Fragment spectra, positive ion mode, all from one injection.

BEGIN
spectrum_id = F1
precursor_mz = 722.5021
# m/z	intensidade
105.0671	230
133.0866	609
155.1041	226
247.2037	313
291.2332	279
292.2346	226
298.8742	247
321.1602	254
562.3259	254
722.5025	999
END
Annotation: Tentative composition C37H72NO12+. This scan alone may not settle the call. Retention time: 394 s.

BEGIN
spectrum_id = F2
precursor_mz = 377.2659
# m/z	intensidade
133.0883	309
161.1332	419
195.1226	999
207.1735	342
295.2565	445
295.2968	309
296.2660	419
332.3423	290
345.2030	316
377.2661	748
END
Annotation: Tentative composition C21H38NaO4+. Another ion of the same compound would help confirm this. Much of the strong signal is not assigned to this ion. Retention time: 428 s.

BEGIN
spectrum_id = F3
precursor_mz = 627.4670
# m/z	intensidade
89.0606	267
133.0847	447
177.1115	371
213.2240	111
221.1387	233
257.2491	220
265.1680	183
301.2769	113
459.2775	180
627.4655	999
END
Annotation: Tentatively CCCCCCCCCCCCOCCOCCOCCOCCOCCOCCOCCOCCOCCOCCO or a related isomer (C32H66O11, [M+H]+). Retention time: 409 s.
Assigned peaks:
  89.0606 C4H9O2+
  133.0847 C6H13O3+
  177.1115 C8H17O4+
  221.1387 C10H21O5+
  257.2491 C16H33O2+
  459.2775 C20H43O11+
  627.4655 C32H67O11+ precursor
Structure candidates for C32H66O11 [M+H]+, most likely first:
  CCCCCCCCCCCCOCCOCCOCCOCCOCCOCCOCCOCCOCCOCCO, p=0.51
  CCCCCCOCCOCCOCCOCCOCCOCCOCCOCCOCCOCCOCCCCCC, p=0.03
  something else, p=0.46

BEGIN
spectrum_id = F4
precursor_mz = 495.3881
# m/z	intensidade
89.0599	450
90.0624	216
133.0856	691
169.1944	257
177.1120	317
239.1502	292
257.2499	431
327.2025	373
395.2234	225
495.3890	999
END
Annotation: Likely formula C26H54O8 ([M+H]+, ion C26H55O8+). Retention time: 410 s.

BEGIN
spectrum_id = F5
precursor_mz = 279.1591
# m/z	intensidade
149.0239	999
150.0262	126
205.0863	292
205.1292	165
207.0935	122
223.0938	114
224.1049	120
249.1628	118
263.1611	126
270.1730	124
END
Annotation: Likely formula C16H22O4 ([M+H]+, ion C16H23O4+). Likely class: Benzene and substituted derivatives. Retention time: 392 s.
Assigned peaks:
  149.0239 C8H5O3+
  205.0863 C12H13O3+ loss of C4H10O
Structure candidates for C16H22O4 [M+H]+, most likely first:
  Dibutyl phthalate, CCCCOC(=O)c1ccccc1C(=O)OCCCC, p=0.09
  Diisobutyl phthalate, CC(C)COC(=O)c1ccccc1C(=O)OCC(C)C, p=0.06
  something else, p=0.85

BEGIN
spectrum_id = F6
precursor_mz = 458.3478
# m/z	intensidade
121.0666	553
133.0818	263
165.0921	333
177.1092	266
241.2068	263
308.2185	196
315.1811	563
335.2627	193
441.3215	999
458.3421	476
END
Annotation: Tentative composition C25H48NO6+. This scan alone may not settle the call. Much of the strong signal is not assigned to this ion. Retention time: 401 s.

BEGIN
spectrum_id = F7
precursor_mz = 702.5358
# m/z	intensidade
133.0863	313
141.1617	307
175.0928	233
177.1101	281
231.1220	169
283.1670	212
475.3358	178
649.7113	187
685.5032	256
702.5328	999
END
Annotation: Tentative composition C35H76NO12+. This scan alone may not settle the call. Retention time: 420 s.

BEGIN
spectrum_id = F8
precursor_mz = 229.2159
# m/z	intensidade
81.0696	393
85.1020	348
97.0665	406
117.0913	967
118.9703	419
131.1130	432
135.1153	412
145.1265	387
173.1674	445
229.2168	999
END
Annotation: Likely formula C14H28O2 ([M+H]+, ion C14H29O2+). Retention time: 433 s.

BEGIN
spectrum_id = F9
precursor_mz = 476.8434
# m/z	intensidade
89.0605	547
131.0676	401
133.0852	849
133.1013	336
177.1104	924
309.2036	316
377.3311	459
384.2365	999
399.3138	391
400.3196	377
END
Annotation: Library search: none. No confident formula. Fragments with one fitting formula: 133.1013 C10H13+, 89.0605 C4H9O2+. Possible markers: 89.0605 (polyethylene glycol unit). Retention time: 403 s.

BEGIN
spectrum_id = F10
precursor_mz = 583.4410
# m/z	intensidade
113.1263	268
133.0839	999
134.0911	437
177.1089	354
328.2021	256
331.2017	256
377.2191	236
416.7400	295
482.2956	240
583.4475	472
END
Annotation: Ion formula C30H63O10+; adduct and structure open. This scan alone may not settle the call. Much of the strong signal is not assigned to this ion. Retention time: 412 s.

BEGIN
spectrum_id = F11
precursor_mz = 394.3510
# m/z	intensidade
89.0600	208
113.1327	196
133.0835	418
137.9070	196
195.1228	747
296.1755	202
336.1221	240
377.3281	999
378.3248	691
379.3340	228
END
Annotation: Ion formula C21H48NO5+; adduct and structure open. This scan alone may not settle the call. Retention time: 420 s.

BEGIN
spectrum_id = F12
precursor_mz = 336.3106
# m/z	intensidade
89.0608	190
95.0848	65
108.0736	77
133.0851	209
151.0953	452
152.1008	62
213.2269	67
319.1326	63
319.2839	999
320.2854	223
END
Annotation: Tentatively Triethylene Glycol Monododecyl Ether, CCCCCCCCCCCCOCCOCCOCCO or a related isomer (C18H38O4, [M+NH4]+). This scan alone may not settle the call. Retention time: 415 s.
Assigned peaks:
  95.0848 C7H11+
  151.0953 C6H15O4+
  319.2839 C18H39O4+ loss of NH3
Structure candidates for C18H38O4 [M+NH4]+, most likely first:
  Triethylene Glycol Monododecyl Ether, CCCCCCCCCCCCOCCOCCOCCO, p=0.56
  something else, p=0.44

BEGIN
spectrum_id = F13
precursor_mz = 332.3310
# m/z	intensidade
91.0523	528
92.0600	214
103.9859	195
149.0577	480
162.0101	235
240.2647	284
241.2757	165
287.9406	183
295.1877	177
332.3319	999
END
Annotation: Tentative composition C23H42N+. Much of the strong signal is not assigned to this ion. Retention time: 392 s.

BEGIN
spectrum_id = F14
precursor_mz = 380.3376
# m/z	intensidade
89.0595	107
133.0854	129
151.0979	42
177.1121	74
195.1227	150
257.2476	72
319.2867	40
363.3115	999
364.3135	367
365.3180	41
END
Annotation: [M+NH4]+ of C20H42O5; probably 3,6,9,12-Tetraoxatetracosan-1-ol, CCCCCCCCCCCCOCCOCCOCCOCCO or a near isomer. Retention time: 414 s.
Assigned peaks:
  195.1227 C8H19O5+
  319.2867 C18H39O4+ loss of C2H7NO
  363.3115 C20H43O5+ loss of NH3
Structure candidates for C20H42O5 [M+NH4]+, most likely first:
  3,6,9,12-Tetraoxatetracosan-1-ol, CCCCCCCCCCCCOCCOCCOCCOCCO, p=0.83
  something else, p=0.17

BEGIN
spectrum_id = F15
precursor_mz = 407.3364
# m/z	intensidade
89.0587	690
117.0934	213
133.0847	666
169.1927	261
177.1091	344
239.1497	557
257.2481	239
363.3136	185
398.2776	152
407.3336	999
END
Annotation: Tentatively Laureth-5, CCCCCCCCCCCCOCCOCCOCCOCCOCCO or a related isomer (C22H46O6, [M+H]+). Retention time: 413 s.

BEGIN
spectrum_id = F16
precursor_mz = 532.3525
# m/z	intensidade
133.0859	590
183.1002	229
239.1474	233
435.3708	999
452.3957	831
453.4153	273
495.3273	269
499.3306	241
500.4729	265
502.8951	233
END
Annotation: Tentative composition C24H54NO9S+. This scan alone may not settle the call. Retention time: 433 s.

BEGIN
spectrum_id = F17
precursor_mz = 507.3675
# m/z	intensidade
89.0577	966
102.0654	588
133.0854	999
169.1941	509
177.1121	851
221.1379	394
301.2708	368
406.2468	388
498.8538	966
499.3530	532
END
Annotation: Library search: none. No confident formula. Fragments with one fitting formula: 169.1941 C12H25+. Retention time: 401 s.

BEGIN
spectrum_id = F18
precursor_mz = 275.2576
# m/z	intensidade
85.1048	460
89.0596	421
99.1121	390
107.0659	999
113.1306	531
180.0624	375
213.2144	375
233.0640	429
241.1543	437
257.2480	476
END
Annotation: Tentative composition C16H35O3+. Much of the strong signal is not assigned to this ion. Retention time: 416 s.

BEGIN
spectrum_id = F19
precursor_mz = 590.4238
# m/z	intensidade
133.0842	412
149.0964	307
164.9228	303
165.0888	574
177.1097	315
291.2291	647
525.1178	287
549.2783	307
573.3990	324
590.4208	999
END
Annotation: Tentative composition C31H60NO9+. Much of the strong signal is not assigned to this ion. Retention time: 397 s.

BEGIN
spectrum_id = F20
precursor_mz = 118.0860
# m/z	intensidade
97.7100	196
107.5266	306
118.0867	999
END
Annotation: Tentative composition C5H12NO2+. This scan alone may not settle the call. Retention time: 427 s.

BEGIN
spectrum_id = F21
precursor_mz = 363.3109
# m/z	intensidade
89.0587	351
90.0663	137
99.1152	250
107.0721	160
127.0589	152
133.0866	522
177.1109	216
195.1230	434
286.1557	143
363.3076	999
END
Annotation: Ion formula C20H43O5+; adduct and structure open. Possibly formed in the source. Retention time: 414 s.

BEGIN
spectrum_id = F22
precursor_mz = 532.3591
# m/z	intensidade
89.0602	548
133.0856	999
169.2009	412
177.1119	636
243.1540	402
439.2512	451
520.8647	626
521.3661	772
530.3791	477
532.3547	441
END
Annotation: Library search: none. No confident formula. Fragments with one fitting formula: 89.0602 C4H9O2+. Possible markers: 89.0602 (polyethylene glycol unit). Retention time: 401 s.

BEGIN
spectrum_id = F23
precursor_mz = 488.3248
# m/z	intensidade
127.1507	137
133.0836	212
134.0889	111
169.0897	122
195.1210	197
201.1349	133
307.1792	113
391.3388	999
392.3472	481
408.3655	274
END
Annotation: Ion formula C22H50NO8S+; adduct and structure open. This scan alone may not settle the call. Retention time: 429 s.

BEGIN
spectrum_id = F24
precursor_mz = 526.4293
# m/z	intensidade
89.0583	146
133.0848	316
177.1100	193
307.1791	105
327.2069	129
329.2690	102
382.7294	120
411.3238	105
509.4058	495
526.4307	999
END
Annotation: Tentative composition C27H60NO8+. This scan alone may not settle the call. Retention time: 417 s.

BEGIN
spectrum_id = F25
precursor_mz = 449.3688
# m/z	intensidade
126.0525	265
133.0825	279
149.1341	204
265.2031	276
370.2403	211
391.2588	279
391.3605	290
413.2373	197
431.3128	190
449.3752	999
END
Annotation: Tentative composition C25H50N2NaO3+. This scan alone may not settle the call. Much of the strong signal is not assigned to this ion. Retention time: 397 s.

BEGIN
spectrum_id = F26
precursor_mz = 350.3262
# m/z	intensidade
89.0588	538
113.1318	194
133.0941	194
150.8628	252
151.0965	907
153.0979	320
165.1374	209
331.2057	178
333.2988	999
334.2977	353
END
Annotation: Tentative composition C19H44NO4+. Retention time: 422 s.

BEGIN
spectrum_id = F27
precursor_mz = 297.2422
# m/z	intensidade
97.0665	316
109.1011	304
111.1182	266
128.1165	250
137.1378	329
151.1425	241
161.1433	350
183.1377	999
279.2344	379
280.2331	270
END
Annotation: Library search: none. No confident formula. Fragments with one fitting formula: 109.1011 C8H13+. Retention time: 395 s.

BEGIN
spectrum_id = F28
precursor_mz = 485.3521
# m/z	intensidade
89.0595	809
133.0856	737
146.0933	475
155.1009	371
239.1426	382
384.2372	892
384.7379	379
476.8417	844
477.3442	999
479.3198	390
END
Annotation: Tentative composition C27H49O7+. Another ion of the same compound would help confirm this. Much of the strong signal is not assigned to this ion. Retention time: 401 s.

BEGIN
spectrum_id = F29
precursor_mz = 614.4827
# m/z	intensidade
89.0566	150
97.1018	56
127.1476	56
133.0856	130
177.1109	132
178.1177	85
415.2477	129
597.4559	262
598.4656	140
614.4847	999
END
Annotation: Tentative composition C31H68NO10+. Retention time: 416 s.

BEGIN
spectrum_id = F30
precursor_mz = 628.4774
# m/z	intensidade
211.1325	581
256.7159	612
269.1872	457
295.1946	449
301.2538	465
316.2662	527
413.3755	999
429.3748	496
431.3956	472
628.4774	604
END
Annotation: Tentative composition C35H66NO8+. This scan alone may not settle the call. Retention time: 426 s.

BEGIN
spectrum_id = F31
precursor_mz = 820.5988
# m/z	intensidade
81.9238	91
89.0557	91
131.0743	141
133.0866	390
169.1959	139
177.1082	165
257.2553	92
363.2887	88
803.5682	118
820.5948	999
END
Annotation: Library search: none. No confident formula. Mass differences fit NH3 to 803.5682. Fragments with one fitting formula: 169.1959 C12H25+. Retention time: 407 s.

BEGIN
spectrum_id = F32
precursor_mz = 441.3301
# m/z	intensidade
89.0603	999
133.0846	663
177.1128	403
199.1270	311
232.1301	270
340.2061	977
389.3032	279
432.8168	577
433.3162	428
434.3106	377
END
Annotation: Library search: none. No confident formula. Fragments with one fitting formula: 89.0603 C4H9O2+. Possible markers: 89.0603 (polyethylene glycol unit). Retention time: 406 s.

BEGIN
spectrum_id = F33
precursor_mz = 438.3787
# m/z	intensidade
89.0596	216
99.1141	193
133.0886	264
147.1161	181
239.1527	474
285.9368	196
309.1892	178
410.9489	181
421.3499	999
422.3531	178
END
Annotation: Ion formula C23H52NO6+; adduct and structure open. This scan alone may not settle the call. Much of the strong signal is not assigned to this ion. Retention time: 417 s.

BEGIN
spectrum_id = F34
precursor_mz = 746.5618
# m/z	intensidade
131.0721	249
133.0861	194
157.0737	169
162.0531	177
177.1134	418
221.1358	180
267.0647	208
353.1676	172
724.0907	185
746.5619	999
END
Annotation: Ion formula C37H80NO13+; adduct and structure open. This scan alone may not settle the call. Retention time: 421 s.

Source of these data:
Sample origin: Homo sapiens
Acquired on: maXis
Clinical group: healthy
Time: week 9
Material: skin swab, Foot
Treatment: personal products resumed
Method: C18 positive ESI, maXis Q-TOF
Project: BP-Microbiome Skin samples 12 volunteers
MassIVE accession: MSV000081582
